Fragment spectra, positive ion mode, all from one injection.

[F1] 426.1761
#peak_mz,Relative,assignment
57.0703,130,C4H9+
74.0970,1000,C4H12N+
75.1002,82,
95.0493,78,C6H7O+
149.0596,72,C9H9O2+
173.0958,75,C12H13O+
179.0695,79,
187.0752,73,C12H11O2+
199.0426,113,
215.1071,78,C14H15O2+
217.0851,82,
229.0860,84,C14H13O3+
257.0801,72,
285.1118,92,
Interpretation: Ion formula probably C20H28NO9+. Estimated probability 0.60. RT = 250 s

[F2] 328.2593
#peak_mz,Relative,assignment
57.0707,24,
74.0970,184,C4H12N+
114.0915,1000,C6H12NO+
131.1179,91,C6H15N2O+
197.1645,28,
208.0979,26,
217.7717,80,
227.1755,112,C12H23N2O2+
228.1602,39,
244.2017,54,C12H26N3O2+ (loss of C5H8O)
250.1086,36,
254.2115,23,
296.1130,23,
328.2547,85,
Interpretation: Likely formula C17H33N3O3 ([M+H]+, ion C17H34N3O3+). Class: Fatty Acyls. Estimated probability 0.88. RT = 249 s

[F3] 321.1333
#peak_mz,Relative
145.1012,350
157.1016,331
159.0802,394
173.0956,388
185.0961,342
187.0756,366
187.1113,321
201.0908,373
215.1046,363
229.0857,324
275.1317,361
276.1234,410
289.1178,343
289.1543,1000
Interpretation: Precursor loses C6H10O5 to 159.0802, C6H8O6 to 145.1012. Small ions: 157.1016 C12H13+, 145.1012 C11H13+. Formula: undetermined. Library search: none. RT = 198 s

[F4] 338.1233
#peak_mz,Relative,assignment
74.0970,1000,C4H12N+
188.1065,248,
204.1035,127,C12H14NO2+
219.1234,179,
232.0979,173,C13H14NO3+
246.1147,164,
260.0935,149,C14H14NO4+ (loss of C2H6O3)
274.1106,131,
278.1027,211,C14H16NO5+ (loss of C2H4O2)
292.1190,161,C15H18NO5+ (loss of CH2O2)
306.0990,174,C15H16NO6+ (loss of CH4O)
320.1115,260,
320.1491,137,
338.1204,429,C16H20NO7+ precursor
Interpretation: Likely formula C16H19NO7 ([M+H]+, ion C16H20NO7+). Estimated probability 0.84. RT = 189 s

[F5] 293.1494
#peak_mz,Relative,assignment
119.0855,142,C9H11+
124.0758,750,C7H10NO+
159.0808,239,C11H11O+
159.1166,181,C12H15+
173.0960,192,C12H13O+
178.0864,174,C10H12NO2+
187.1114,200,C13H15O+
192.1019,470,C11H14NO2+
201.0909,148,C13H13O2+ (loss of C2H8N2O2)
204.1389,151,C13H18NO+ (loss of C2H3NO3)
247.1444,1000,C14H19N2O2+ (loss of CH2O2)
248.1283,470,C14H18NO3+ (loss of CH3NO)
275.1359,166,
293.1496,975,C15H21N2O4+ precursor
Interpretation: Ion formula probably C15H21N2O4+. Estimated probability 0.52. RT = 240 s.
Structure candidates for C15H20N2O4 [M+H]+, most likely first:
  Epiderstatin, CC1CC(C)C(O)=NC1=CC(=O)CC1CC(=O)N=C(O)C1, p=0.37
  none of these, p=0.63

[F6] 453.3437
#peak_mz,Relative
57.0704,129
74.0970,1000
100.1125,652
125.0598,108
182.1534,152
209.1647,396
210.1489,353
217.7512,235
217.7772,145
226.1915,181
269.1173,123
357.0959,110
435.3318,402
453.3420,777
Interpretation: Small ions: 125.0598 C7H9O2+, 100.1125 C6H14N+, 74.0970 C4H12N+, 57.0704 C4H9+. Formula: undetermined. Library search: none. RT = 245 s

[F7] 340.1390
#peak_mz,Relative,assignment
57.0706,101,C4H9+
74.0971,1000,C4H12N+
173.0960,64,C12H13O+
220.0968,62,C12H14NO3+
234.1131,138,C13H16NO3+
248.0917,87,C13H14NO4+ (loss of C3H8O3)
262.1076,142,C14H16NO4+ (loss of C2H6O3)
276.1266,66,
280.1173,100,
294.1343,67,C15H20NO5+ (loss of CH2O2)
304.1185,100,C16H18NO5+ (loss of 2 H2O)
308.1132,133,C15H18NO6+ (loss of CH4O)
322.1287,165,C16H20NO6+ (loss of H2O)
340.1397,121,C16H22NO7+ precursor
Interpretation: Likely formula C16H21NO7 ([M+H]+, ion C16H22NO7+). Estimated probability 0.84. RT = 233 s

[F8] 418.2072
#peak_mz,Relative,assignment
57.0705,112,C4H9+
74.0970,1000,C4H12N+
98.0608,22,
211.0581,21,
213.0919,24,
259.0956,25,
309.0980,23,
323.1128,23,
340.1230,25,
365.1223,24,
Interpretation: Ion formula probably C19H32NO9+. This ion alone may not settle the call. Estimated probability 0.80. RT = 196 s

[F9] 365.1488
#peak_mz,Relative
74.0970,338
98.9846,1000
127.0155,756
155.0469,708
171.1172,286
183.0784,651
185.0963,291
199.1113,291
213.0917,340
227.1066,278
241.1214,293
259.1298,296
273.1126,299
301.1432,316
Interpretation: Composition C12H31O8P2+; not identified further. RT = 269 s

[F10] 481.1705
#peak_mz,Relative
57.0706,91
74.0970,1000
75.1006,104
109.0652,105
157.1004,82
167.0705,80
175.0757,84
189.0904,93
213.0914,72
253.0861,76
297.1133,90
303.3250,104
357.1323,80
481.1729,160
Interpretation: Small ions: 109.0652 C7H9O+, 74.0970 C4H12N+. Formula: undetermined. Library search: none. RT = 283 s

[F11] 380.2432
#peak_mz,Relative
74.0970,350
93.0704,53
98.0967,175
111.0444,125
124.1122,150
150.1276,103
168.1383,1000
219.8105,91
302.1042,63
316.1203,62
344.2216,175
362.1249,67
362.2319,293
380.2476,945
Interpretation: Small ions: 124.1122 C8H14N+, 111.0444 C6H7O2+, 98.0967 C6H12N+, 93.0704 C7H9+, 74.0970 C4H12N+. Formula: undetermined. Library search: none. RT = 180 s

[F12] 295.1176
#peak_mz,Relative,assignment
105.0703,669,C8H9+
107.0858,550,C8H11+
119.0860,604,C9H11+
133.1013,657,C10H13+
145.0650,584,C10H9O+
145.1010,670,C11H13+
161.0961,941,C11H13O+
175.0755,671,C11H11O2+
189.0900,1000,
203.1074,724,C13H15O2+ (loss of C2H4O4)
217.0830,745,
231.1028,570,C14H15O3+ (loss of CH2O2 + H2O)
263.1042,754,
277.1149,700,
Interpretation: Likely formula C15H18O6 ([M+H]+, ion C15H19O6+). Estimated probability 0.95. RT = 191 s

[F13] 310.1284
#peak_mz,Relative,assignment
74.0970,1000,C4H12N+
162.0902,96,
204.1024,192,C12H14NO2+
218.0824,111,C12H12NO3+ (loss of C3H8O3)
220.0655,95,
220.0931,124,
232.0956,238,
250.1082,144,C13H16NO4+ (loss of C2H4O2)
264.1233,141,C14H18NO4+ (loss of CH2O2)
274.1088,94,C15H16NO4+ (loss of 2 H2O)
278.1021,121,
292.0800,131,
292.1177,307,
310.1295,329,C15H20NO6+ precursor
Interpretation: Likely formula C15H19NO6 ([M+H]+, ion C15H20NO6+). Estimated probability 0.82. RT = 183 s

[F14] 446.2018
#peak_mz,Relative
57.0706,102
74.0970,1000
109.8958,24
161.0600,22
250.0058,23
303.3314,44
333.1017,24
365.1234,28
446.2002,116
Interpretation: Small ions: 74.0970 C4H12N+. Candidate ion formulas, none certain: C20H32NO10+ (54% of fragment height). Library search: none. RT = 182 s

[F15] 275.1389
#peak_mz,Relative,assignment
114.0918,140,C6H12NO+
115.0951,123,
159.0808,79,C11H11O+
159.1167,87,C12H15+
173.0967,103,C12H13O+
187.1118,107,C13H15O+ (loss of C2H4N2O2)
212.1071,178,C14H14NO+ (loss of CH5NO2)
215.1062,145,
228.0889,360,
229.0960,320,
229.1252,81,
242.1049,573,C14H14N2O2+•
257.1285,1000,C15H17N2O2+ (loss of H2O)
275.1368,345,C15H19N2O3+ precursor
Interpretation: Likely formula C15H18N2O3 ([M+H]+, ion C15H19N2O3+). Estimated probability 0.87. RT = 246 s

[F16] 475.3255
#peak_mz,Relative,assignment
57.0705,115,C4H9+
69.0342,53,C4H5O+
74.0970,929,C4H12N+
75.1002,166,
83.0500,61,C5H7O+
99.0446,57,C5H7O2+
109.0646,50,C7H9O+
127.0385,60,C6H7O3+
189.0521,48,C9H10NaO3+
189.0898,59,C10H14NaO2+
245.9250,48,
277.1230,57,
411.1509,51,
475.3247,1000,C24H44N4NaO4+ precursor
Interpretation: Likely formula C24H44N4O4 ([M+Na]+, ion C24H44N4NaO4+). This ion alone may not settle the call. Estimated probability 0.79. RT = 246 s

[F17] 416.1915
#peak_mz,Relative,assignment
57.0706,101,C4H9+
74.0970,1000,
89.0601,21,
103.0399,38,
167.0698,22,
203.1070,25,
218.9485,102,
289.1071,23,
317.0999,44,
318.2799,29,
335.1120,44,
363.1482,24,
381.1162,33,
416.1963,85,C19H30NO9+ precursor
Interpretation: Ion formula probably C19H30NO9+. The call may need more than this one scan. Estimated probability 0.52. RT = 183 s

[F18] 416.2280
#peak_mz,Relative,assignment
57.0705,51,C4H9+
59.0499,328,C3H7O+
74.0971,507,
87.0447,43,C4H7O2+
89.0603,418,C4H9O2+
117.0549,1000,C5H9O3+
133.0861,190,C6H13O3+
161.0814,54,C7H13O4+
177.1121,25,
218.7859,40,
Interpretation: Ion formula probably C20H34NO8+. Estimated probability 0.64. RT = 214 s

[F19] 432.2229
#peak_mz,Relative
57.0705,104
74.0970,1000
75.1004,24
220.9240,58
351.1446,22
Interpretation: Small ions: 74.0970 C4H12N+, 57.0705 C4H9+. Candidate ion formulas, none certain: C20H34NO9+ (55% of fragment height). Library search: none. RT = 218 s

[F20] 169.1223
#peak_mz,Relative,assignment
71.0498,479,C4H7O+ (loss of C6H10O)
81.0704,228,C6H9+ (loss of C4H8O2)
85.0653,427,C5H9O+ (loss of C5H8O)
93.0704,502,C7H9+ (loss of C3H8O2)
95.0496,227,C6H7O+ (loss of C4H10O)
107.0859,393,C8H11+ (loss of C2H6O2)
109.0652,277,C7H9O+ (loss of C3H8O)
109.1015,93,C8H13+ (loss of C2H4O2)
123.0806,94,C8H11O+ (loss of C2H6O)
133.1013,500,C10H13+ (loss of 2 H2O)
137.0598,1000,
151.1118,508,C10H15O+ (loss of H2O)
154.0797,89,
169.1219,231,C10H17O2+ precursor
Interpretation: Likely formula C10H16O2 ([M+H]+, ion C10H17O2+). Estimated probability 0.95. RT = 266 s

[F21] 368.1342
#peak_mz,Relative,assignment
57.0706,89,C4H9+
74.0970,1000,C4H12N+
201.0917,66,C13H13O2+
243.1009,68,
244.0981,72,C14H14NO3+
258.1126,62,C15H16NO3+
276.1242,67,C15H18NO4+ (loss of C2H4O4)
290.1030,100,C15H16NO5+ (loss of C2H6O3)
304.1179,91,C16H18NO5+ (loss of CH2O2 + H2O)
322.0917,74,
322.1295,106,C16H20NO6+ (loss of CH2O2)
332.1143,85,C17H18NO6+ (loss of 2 H2O)
350.1223,255,
368.1342,161,C17H22NO8+ precursor
Interpretation: Ion formula probably C17H22NO8+. A better scan would help confirm this. Estimated probability 0.80. RT = 175 s

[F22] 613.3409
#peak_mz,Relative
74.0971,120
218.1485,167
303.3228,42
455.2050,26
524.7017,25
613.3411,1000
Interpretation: Composition C26H54NaO14+; not identified further. This ion alone may not settle the call. RT = 234 s

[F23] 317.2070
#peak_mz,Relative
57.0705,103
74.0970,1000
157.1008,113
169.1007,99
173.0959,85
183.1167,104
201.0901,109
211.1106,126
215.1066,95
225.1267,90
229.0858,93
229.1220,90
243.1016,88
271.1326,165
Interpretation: Small ions: 74.0970 C4H12N+, 57.0705 C4H9+. Formula: undetermined. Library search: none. RT = 238 s

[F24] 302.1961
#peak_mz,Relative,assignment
57.0706,87,C4H9+
74.0971,1000,C4H12N+
Interpretation: Ion formula probably C15H28NO5+. Estimated probability 0.79. RT = 180 s

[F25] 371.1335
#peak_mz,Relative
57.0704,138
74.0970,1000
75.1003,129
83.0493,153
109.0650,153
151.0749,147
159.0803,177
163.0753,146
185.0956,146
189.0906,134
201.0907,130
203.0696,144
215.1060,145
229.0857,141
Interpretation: Ion formula probably C17H23O9+. A better scan would help confirm this. RT = 246 s

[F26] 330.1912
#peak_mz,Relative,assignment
57.0706,124,C4H9+
74.0971,1000,C4H12N+
284.1322,22,
Interpretation: Ion formula probably C16H28NO6+. Estimated probability 0.57. RT = 282 s

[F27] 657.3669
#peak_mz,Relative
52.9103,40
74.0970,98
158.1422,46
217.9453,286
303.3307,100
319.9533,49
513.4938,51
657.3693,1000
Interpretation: Ion formula probably C28H58NaO15+. This ion alone may not settle the call. RT = 243 s

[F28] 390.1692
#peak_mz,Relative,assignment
57.0706,105,C4H9+
74.0971,1000,C4H12N+
93.0704,21,
175.0753,21,
217.7885,65,
217.8146,37,
303.3320,26,
309.0948,22,
326.1412,31,
330.1369,24,
354.1343,22,
372.2155,20,
Interpretation: Ion formula probably C19H25ClN5O2+. Class: Benzene and substituted derivatives. Estimated probability 0.61. RT = 216 s

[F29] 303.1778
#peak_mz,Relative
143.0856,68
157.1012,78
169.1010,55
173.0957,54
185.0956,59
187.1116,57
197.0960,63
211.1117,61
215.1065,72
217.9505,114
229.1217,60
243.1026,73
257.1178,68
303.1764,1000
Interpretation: Reads as calcium adduct ion (CaC13H31N2OS+). Estimated probability 0.52. RT = 208 s

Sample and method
Source given for the study: environmental samples
Mass spectrometer: Q Exactive
Sample metadata: setting: CTD cast seawater; material: seawater dissolved organic matter (PPL extract); method: LC-MS/MS positive mode, Q Exactive
Title: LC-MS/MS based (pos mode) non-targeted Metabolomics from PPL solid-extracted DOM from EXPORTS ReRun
